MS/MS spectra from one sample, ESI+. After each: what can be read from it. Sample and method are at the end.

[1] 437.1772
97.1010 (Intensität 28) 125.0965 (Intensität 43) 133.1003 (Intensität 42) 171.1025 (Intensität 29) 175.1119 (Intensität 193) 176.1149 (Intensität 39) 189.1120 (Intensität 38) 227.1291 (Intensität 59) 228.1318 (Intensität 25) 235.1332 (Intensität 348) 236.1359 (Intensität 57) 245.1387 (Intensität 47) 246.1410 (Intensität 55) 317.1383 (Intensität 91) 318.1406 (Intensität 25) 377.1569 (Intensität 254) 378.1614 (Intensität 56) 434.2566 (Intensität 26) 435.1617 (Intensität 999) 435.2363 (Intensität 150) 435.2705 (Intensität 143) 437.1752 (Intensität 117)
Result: Likely formula C20H30O9 ([M+Na]+, ion C20H30NaO9+). Retention 287 s.

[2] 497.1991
117.0703 (Intensität 80)(C9H9+) 131.0848 (Intensität 31) 133.1005 (Intensität 51)(C10H13+) 155.1061 (Intensität 32) 157.1007 (Intensität 28) 175.1111 (Intensität 138)(C12H15O+) 215.0245 (Intensität 29) 235.1322 (Intensität 40) 257.1125 (Intensität 46) 259.0935 (Intensität 828)(C13H16NaO4+) 260.0978 (Intensität 119) 261.1103 (Intensität 999)(C13H18NaO4+) 262.1125 (Intensität 87) 285.0631 (Intensität 33) 317.1355 (Intensität 124)(C16H22NaO5+) 377.1561 (Intensität 147)(C18H26NaO7+) 378.1621 (Intensität 62) 437.1787 (Intensität 296)(C20H30NaO9+ loss of C2H4O2) 438.1822 (Intensität 72) 495.2569 (Intensität 61) 495.2882 (Intensität 41) 497.1967 (Intensität 289)(C22H34NaO11+ precursor)
Result: Best ion formula, uncertain: C22H34NaO11+. This scan alone may not settle the call. Retention 288 s.

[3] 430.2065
83.0857 (Intensität 103)(C6H11+) 97.1014 (Intensität 283)(C7H13+) 105.0356 (Intensität 46) 107.0855 (Intensität 95)(C8H11+) 109.1007 (Intensität 64)(C8H13+) 125.0963 (Intensität 725)(C8H13O+) 131.0846 (Intensität 51)(C10H11+) 135.0801 (Intensität 96)(C9H11O+) 143.1069 (Intensität 54)(C8H15O2+) 149.0609 (Intensität 201)(C9H9O2+) 153.0911 (Intensität 126)(C9H13O2+) 171.1011 (Intensität 326)(C9H15O3+) 175.1125 (Intensität 108)(C12H15O+) 189.1123 (Intensität 574)(C9H17O4+) 227.1277 (Intensität 979)(C12H19O4+) 228.1311 (Intensität 57) 235.1327 (Intensität 205)(C14H19O3+) 245.1383 (Intensität 999)(C12H21O5+) 246.1417 (Intensität 51) 397.2202 (Intensität 107) 415.2309 (Intensität 127) 427.2683 (Intensität 61)
Result: Likely formula C20H28O9 ([M+NH4]+, ion C20H32NO9+). Likely class: Benzene and substituted derivatives. This scan alone may not settle the call. Retention 288 s.

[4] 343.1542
95.0504 (Intensität 27) 95.0852 (Intensität 40) 97.0636 (Intensität 38) 97.1021 (Intensität 26) 105.0341 (Intensität 893)(C7H5O+) 106.0371 (Intensität 79) 107.0864 (Intensität 42)(C8H11+) 109.0653 (Intensität 26) 111.0787 (Intensität 26) 119.0857 (Intensität 27) 123.0816 (Intensität 38) 125.0963 (Intensität 30) 137.0957 (Intensität 29) 141.0948 (Intensität 22) 145.1003 (Intensität 23) 149.0991 (Intensität 26) 163.0756 (Intensität 999)(C10H11O2+) 164.0791 (Intensität 112) 197.0109 (Intensität 22) 227.0579 (Intensität 22) 245.0677 (Intensität 72) 263.0815 (Intensität 39)
Result: [M+H]+ of C20H22O5; best candidate, uncertain: Di(propylene glycol) dibenzoate, CC(COCC(C)OC(=O)c1ccccc1)OC(=O)c1ccccc1. Likely class: Benzene and substituted derivatives. Retention 288 s.
Chance of each structure for C20H22O5 [M+H]+: 58% Di(propylene glycol) dibenzoate, CC(COCC(C)OC(=O)c1ccccc1)OC(=O)c1ccccc1 | 11% 2-(2-benzoyloxypropoxy)propyl benzoate, CC(COC(=O)c1ccccc1)OCC(C)OC(=O)c1ccccc1 | 10% 3-(3-benzoyloxypropoxy)propyl benzoate, O=C(OCCCOCCCOC(=O)c1ccccc1)c1ccccc1 | 9% 2-(1-benzoyloxypropan-2-yloxy)propyl benzoate, CC(COC(=O)c1ccccc1)OC(C)COC(=O)c1ccccc1 | 12% something else

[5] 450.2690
83.0863 (Intensität 111)(C6H11+) 97.1012 (Intensität 193)(C7H13+) 105.0322 (Intensität 84) 107.0853 (Intensität 96)(C8H11+) 125.0967 (Intensität 575)(C8H13O+) 131.0840 (Intensität 52) 135.0808 (Intensität 72)(C9H11O+) 149.0592 (Intensität 65)(C9H9O2+) 171.1026 (Intensität 272)(C9H15O3+) 189.1117 (Intensität 527)(C9H17O4+) 193.1193 (Intensität 59) 227.1276 (Intensität 579)(C12H19O4+) 228.1321 (Intensität 146) 245.1387 (Intensität 999)(C12H21O5+) 246.1415 (Intensität 126) 261.1112 (Intensität 53) 333.1691 (Intensität 69)(C19H25O5+) 397.2240 (Intensität 122)(C21H33O7+ loss of 2 H2O + NH3) 398.2253 (Intensität 71) 415.2339 (Intensität 133)(C21H35O8+ loss of H2O + NH3) 447.2348 (Intensität 98) 448.2442 (Intensität 54)
Result: Best ion formula, uncertain: C21H40NO9+. Retention 290 s.

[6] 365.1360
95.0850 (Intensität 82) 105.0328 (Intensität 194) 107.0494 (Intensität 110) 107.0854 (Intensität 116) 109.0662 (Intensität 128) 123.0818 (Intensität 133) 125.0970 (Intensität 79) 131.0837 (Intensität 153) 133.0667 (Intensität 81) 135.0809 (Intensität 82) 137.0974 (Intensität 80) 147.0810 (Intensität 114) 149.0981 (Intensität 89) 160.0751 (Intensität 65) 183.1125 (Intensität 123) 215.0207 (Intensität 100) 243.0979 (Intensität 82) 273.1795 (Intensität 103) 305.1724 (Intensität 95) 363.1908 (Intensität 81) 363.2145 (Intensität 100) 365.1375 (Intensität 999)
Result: Best ion formula, uncertain: C20H22NaO5+. Retention 290 s.

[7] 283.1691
79.0518 (Intensität 54) 95.0478 (Intensität 105) 95.0862 (Intensität 58)(C7H11+) 105.0359 (Intensität 130) 107.0491 (Intensität 999)(C7H7O+) 108.0557 (Intensität 76) 119.0870 (Intensität 78) 133.0664 (Intensität 119) 139.1115 (Intensität 57)(C9H15O+) 147.0831 (Intensität 60) 151.0754 (Intensität 58)(C9H11O2+) 160.9900 (Intensität 58) 165.0906 (Intensität 57)(C10H13O2+) 179.0030 (Intensität 96) 191.0598 (Intensität 54) 197.0093 (Intensität 108) 215.0246 (Intensität 193)
Result: Likely formula C19H22O2 ([M+H]+, ion C19H23O2+). This scan alone may not settle the call. Retention 294 s.

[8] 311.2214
79.0552 (Intensität 64)(C6H7+) 81.0712 (Intensität 103) 93.0701 (Intensität 63)(C7H9+) 95.0488 (Intensität 108)(C6H7O+) 95.0865 (Intensität 82)(C7H11+) 97.1028 (Intensität 91) 105.0334 (Intensität 384)(C7H5O+) 107.0484 (Intensität 61)(C7H7O+) 107.0865 (Intensität 105)(C8H11+) 109.0998 (Intensität 90) 119.0842 (Intensität 68) 121.1014 (Intensität 65)(C9H13+) 125.0960 (Intensität 89)(C8H13O+) 131.0847 (Intensität 62)(C10H11+) 133.0997 (Intensität 68) 145.0996 (Intensität 101) 149.0595 (Intensität 999)(C9H9O2+) 149.0954 (Intensität 135)(C10H13O+) 151.1104 (Intensität 59) 163.1108 (Intensität 94) 275.1971 (Intensität 59) 293.2110 (Intensität 132)(C18H29O3+ loss of H2O)
Result: Ion formula C18H31O4+; adduct and structure open. This scan alone may not settle the call. Retention 296 s.

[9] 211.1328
77.0403 (Intensität 80) 95.0495 (Intensität 136)(C6H7O+) 105.0338 (Intensität 999)(C7H5O+) 106.0368 (Intensität 85) 149.0597 (Intensität 493)(C9H9O2+ loss of C3H10O) 150.0630 (Intensität 39)
Result: Likely formula C12H18O3 ([M+H]+, ion C12H19O3+). Retention 297 s.

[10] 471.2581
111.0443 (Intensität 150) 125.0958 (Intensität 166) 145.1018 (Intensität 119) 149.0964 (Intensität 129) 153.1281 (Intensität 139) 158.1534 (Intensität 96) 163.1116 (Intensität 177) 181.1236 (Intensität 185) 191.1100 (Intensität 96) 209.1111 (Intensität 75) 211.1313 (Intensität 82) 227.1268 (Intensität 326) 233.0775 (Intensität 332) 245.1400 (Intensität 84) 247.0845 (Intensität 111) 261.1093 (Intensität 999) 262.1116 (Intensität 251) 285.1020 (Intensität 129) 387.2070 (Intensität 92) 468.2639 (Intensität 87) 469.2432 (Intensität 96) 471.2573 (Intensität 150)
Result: By mass alone: 153.1281 C10H17O+, 145.1018 C11H13+. No confident formula. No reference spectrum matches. Retention 299 s.

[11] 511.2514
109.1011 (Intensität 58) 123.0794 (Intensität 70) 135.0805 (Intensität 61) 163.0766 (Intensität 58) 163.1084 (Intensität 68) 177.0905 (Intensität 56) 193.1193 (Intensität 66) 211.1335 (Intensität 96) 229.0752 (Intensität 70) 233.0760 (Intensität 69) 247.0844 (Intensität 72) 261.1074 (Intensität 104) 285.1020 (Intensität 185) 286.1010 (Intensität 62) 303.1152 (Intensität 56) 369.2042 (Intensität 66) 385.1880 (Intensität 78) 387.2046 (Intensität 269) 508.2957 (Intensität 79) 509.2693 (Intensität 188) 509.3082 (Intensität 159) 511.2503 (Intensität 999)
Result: By mass alone: 109.1011 C8H13+. No confident formula. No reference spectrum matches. Retention 300 s.

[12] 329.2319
81.0710 (Intensität 72)(C6H9+) 83.0881 (Intensität 60) 93.0695 (Intensität 114)(C7H9+) 95.0491 (Intensität 71)(C6H7O+) 95.0858 (Intensität 74)(C7H11+) 97.0997 (Intensität 79) 105.0335 (Intensität 278)(C7H5O+) 107.0851 (Intensität 62)(C8H11+) 109.1011 (Intensität 189)(C8H13+) 121.1010 (Intensität 77)(C9H13+) 125.0973 (Intensität 62)(C8H13O+) 139.1107 (Intensität 227) 147.1166 (Intensität 78)(C11H15+) 149.0601 (Intensität 999)(C9H9O2+) 149.0954 (Intensität 74)(C10H13O+) 151.1111 (Intensität 66)(C10H15O+) 155.1065 (Intensität 130)(C9H15O2+) 157.1222 (Intensität 263)(C9H17O2+) 173.1183 (Intensität 152)(C9H17O3+) 193.1223 (Intensität 166) 211.1320 (Intensität 121)(C12H19O3+) 293.2101 (Intensität 221)(C18H29O3+ loss of 2 H2O)
Result: A weak lead: FA 18:2;O3, C18H32O5, [M+H]+. Retention 300 s.

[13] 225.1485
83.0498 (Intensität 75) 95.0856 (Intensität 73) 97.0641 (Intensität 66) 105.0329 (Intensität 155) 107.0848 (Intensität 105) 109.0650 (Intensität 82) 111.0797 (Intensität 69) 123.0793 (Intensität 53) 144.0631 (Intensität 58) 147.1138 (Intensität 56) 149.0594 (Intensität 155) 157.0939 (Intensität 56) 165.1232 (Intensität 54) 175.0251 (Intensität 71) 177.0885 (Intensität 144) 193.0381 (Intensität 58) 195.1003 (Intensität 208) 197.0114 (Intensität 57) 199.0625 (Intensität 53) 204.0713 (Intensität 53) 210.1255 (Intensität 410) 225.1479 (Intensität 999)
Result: Best ion formula, uncertain: C13H21O3+. Retention 302 s.

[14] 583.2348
95.0499 (Intensität 52)(C6H7O+) 143.0853 (Intensität 225)(C11H11+) 144.0887 (Intensität 51) 159.1173 (Intensität 56)(C12H15+) 183.1179 (Intensität 64)(C14H15+) 201.1273 (Intensität 310)(C14H17O+) 223.1103 (Intensität 51)(C14H16NaO+) 261.1460 (Intensität 62)(C14H22NaO3+) 267.1555 (Intensität 150)(C13H24NaO4+) 283.1306 (Intensität 85)(C16H20NaO3+) 337.1050 (Intensität 59) 343.1496 (Intensität 145) 387.2037 (Intensität 64)(C19H31O8+) 403.1743 (Intensität 259)(C20H28NaO7+) 463.1931 (Intensität 502)(C22H32NaO9+) 464.1962 (Intensität 124) 523.2144 (Intensität 720)(C24H36NaO11+ loss of C2H4O2) 524.2186 (Intensität 227) 525.2248 (Intensität 48) 580.3504 (Intensität 82) 581.3570 (Intensität 129) 583.2356 (Intensität 999)(C26H40NaO13+ precursor)
Result: Best ion formula, uncertain: C26H40NaO13+. Retention 303 s.

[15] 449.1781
97.1022 (Intensität 38)(C7H13+) 105.0343 (Intensität 26)(C7H5O+) 121.0992 (Intensität 46) 125.0964 (Intensität 82)(C8H13O+) 139.1129 (Intensität 57)(C9H15O+) 149.0577 (Intensität 24)(C7H10NaO2+) 151.1130 (Intensität 27)(C10H15O+) 171.1004 (Intensität 33)(C7H16NaO3+) 189.1103 (Intensität 42) 203.1282 (Intensität 57)(C10H19O4+) 227.1290 (Intensität 79)(C12H19O4+) 233.0790 (Intensität 38)(C11H14NaO4+) 241.1432 (Intensität 88)(C13H21O4+) 245.1394 (Intensität 94)(C12H21O5+) 259.1541 (Intensität 110)(C13H23O5+) 333.0945 (Intensität 285)(C15H18NaO7+) 334.0981 (Intensität 37) 411.2369 (Intensität 26) 429.2495 (Intensität 30) 447.2350 (Intensität 77) 447.2717 (Intensität 46) 449.1776 (Intensität 999)(C21H30NaO9+ precursor)
Result: Best ion formula, uncertain: C21H30NaO9+. This scan alone may not settle the call. Retention 304 s.

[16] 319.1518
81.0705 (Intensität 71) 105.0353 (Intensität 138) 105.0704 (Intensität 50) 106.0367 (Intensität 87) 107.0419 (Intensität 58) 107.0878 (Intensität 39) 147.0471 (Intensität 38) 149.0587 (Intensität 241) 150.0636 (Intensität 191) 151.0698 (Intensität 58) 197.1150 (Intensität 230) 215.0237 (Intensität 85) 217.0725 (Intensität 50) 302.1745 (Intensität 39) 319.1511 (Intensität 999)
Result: Ion formula C16H24NaO5+; adduct and structure open. This scan alone may not settle the call. Retention 305 s.

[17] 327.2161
83.0852 (Intensität 85)(C6H11+) 95.0854 (Intensität 123)(C7H11+) 105.0331 (Intensität 230)(C7H5O+) 105.0695 (Intensität 114)(C8H9+) 107.0862 (Intensität 96)(C8H11+) 109.0658 (Intensität 92)(C7H9O+) 121.0279 (Intensität 996)(C7H5O2+) 121.0988 (Intensität 119) 125.0955 (Intensität 97)(C8H13O+) 131.0860 (Intensität 168)(C10H11+) 135.0796 (Intensität 105)(C9H11O+) 135.1140 (Intensität 76) 137.0979 (Intensität 133) 141.0907 (Intensität 122)(C8H13O2+) 149.0596 (Intensität 785)(C9H9O2+) 149.0952 (Intensität 91)(C10H13O+) 157.1246 (Intensität 82) 161.0974 (Intensität 77)(C11H13O+) 165.0546 (Intensität 999)(C9H9O3+) 215.0211 (Intensität 132) 223.1335 (Intensität 76)(C13H19O3+) 293.2071 (Intensität 89)
Result: Best ion formula, uncertain: C18H31O5+. This scan alone may not settle the call. Retention 308 s.

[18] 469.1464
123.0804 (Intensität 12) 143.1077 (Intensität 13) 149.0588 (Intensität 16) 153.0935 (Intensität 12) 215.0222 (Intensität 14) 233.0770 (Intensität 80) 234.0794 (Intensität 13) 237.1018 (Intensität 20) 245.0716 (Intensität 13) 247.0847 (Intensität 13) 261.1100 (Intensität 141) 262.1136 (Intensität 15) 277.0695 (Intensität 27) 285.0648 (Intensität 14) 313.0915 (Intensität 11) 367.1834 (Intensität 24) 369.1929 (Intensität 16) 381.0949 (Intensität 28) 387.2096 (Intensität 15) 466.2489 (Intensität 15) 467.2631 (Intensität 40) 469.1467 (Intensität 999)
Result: Ion formula C23H26NaO9+; adduct and structure open. This scan alone may not settle the call. Retention 310 s.

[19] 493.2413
105.0324 (Intensität 63) 107.0847 (Intensität 42)(C8H11+) 125.0959 (Intensität 92)(C8H13O+) 135.0836 (Intensität 49) 143.1052 (Intensität 46) 147.1157 (Intensität 47) 149.0578 (Intensität 89)(C7H10NaO2+) 163.1120 (Intensität 42)(C11H15O+) 165.1292 (Intensität 43) 175.1143 (Intensität 64) 227.1296 (Intensität 91) 245.1408 (Intensität 77) 249.1093 (Intensität 626)(C12H18NaO4+) 250.1151 (Intensität 73) 251.1249 (Intensität 72)(C12H20NaO4+) 285.0685 (Intensität 66) 305.1376 (Intensität 285) 351.1834 (Intensität 42) 491.2615 (Intensität 236) 491.2939 (Intensität 168) 491.3590 (Intensität 52) 493.2419 (Intensität 999)(C24H38NaO9+ precursor)
Result: Likely formula C24H38O9 ([M+Na]+, ion C24H38NaO9+). This scan alone may not settle the call. Retention 314 s.

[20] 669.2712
157.1015 (Intensität 29)(C12H13+) 169.1010 (Intensität 114)(C13H13+) 185.1319 (Intensität 30)(C14H17+) 227.1421 (Intensität 245) 228.1460 (Intensität 35) 287.1635 (Intensität 59) 309.1458 (Intensität 41)(C18H22NaO3+) 337.1046 (Intensität 41) 337.1994 (Intensität 29) 353.1946 (Intensität 51) 369.1683 (Intensität 62)(C20H26NaO5+) 371.1739 (Intensität 40) 429.1900 (Intensität 78)(C22H30NaO7+) 430.1902 (Intensität 26) 489.2103 (Intensität 160)(C24H34NaO9+) 490.2130 (Intensität 40) 549.2313 (Intensität 260) 550.2334 (Intensität 78) 609.2497 (Intensität 527)(C28H42NaO13+ loss of C2H4O2) 610.2536 (Intensität 184) 611.2576 (Intensität 41) 669.2709 (Intensität 999)(C30H46NaO15+ precursor)
Result: Best ion formula, uncertain: C30H46NaO15+. This scan alone may not settle the call. Retention 318 s.

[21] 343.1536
79.0543 (Intensität 28) 95.0497 (Intensität 25) 105.0337 (Intensität 999)(C7H5O+) 106.0363 (Intensität 98) 107.0852 (Intensität 41)(C8H11+) 109.1011 (Intensität 28) 121.0987 (Intensität 33) 123.0787 (Intensität 31) 125.0604 (Intensität 21) 131.0850 (Intensität 23) 135.0818 (Intensität 24) 137.0951 (Intensität 26) 149.0610 (Intensität 23) 149.0975 (Intensität 29) 151.0770 (Intensität 27) 163.0753 (Intensität 905)(C10H11O2+) 164.0798 (Intensität 120) 165.0843 (Intensität 21) 215.0185 (Intensität 27) 263.1959 (Intensität 30) 291.1967 (Intensität 23) 341.2294 (Intensität 22)
Result: [M+H]+ of C20H22O5; best candidate, uncertain: Di(propylene glycol) dibenzoate, CC(COCC(C)OC(=O)c1ccccc1)OC(=O)c1ccccc1. Likely class: Benzene and substituted derivatives. Retention 319 s.
Chance of each structure for C20H22O5 [M+H]+: 59% Di(propylene glycol) dibenzoate, CC(COCC(C)OC(=O)c1ccccc1)OC(=O)c1ccccc1 | 11% 2-(2-benzoyloxypropoxy)propyl benzoate, CC(COC(=O)c1ccccc1)OCC(C)OC(=O)c1ccccc1 | 10% 3-(3-benzoyloxypropoxy)propyl benzoate, O=C(OCCCOCCCOC(=O)c1ccccc1)c1ccccc1 | 9% 2-(1-benzoyloxypropan-2-yloxy)propyl benzoate, CC(COC(=O)c1ccccc1)OC(C)COC(=O)c1ccccc1 | 11% something else

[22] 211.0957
77.0380 (Intensität 38) 95.0489 (Intensität 110)(C6H7O+) 105.0338 (Intensität 999)(C7H5O+ benzoyl) 106.0382 (Intensität 78) 149.0595 (Intensität 549)(C9H9O2+ (*CCOC(=O)c1ccccc1)) 150.0614 (Intensität 34) 179.1053 (Intensität 31) 194.1292 (Intensität 23) 209.1531 (Intensität 39)
Result: [M+H]+ of C11H14O4, probably 2-(2-Hydroxyethoxy)ethyl benzoate, O=C(OCCOCCO)c1ccccc1. Likely class: Benzene and substituted derivatives. Retention 321 s.
Chance of each structure for C11H14O4 [M+H]+: 75% 2-(2-Hydroxyethoxy)ethyl benzoate, O=C(OCCOCCO)c1ccccc1 | 25% something else

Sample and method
Source: Homo sapiens
Acquired on: maXis
Preparation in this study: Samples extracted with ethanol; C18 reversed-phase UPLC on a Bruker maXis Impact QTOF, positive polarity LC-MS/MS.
Method: C18 RP-UPLC maXis Impact positive mode
Clinical group: healthy late preterm infant
Material: oral cavity swab
Tags: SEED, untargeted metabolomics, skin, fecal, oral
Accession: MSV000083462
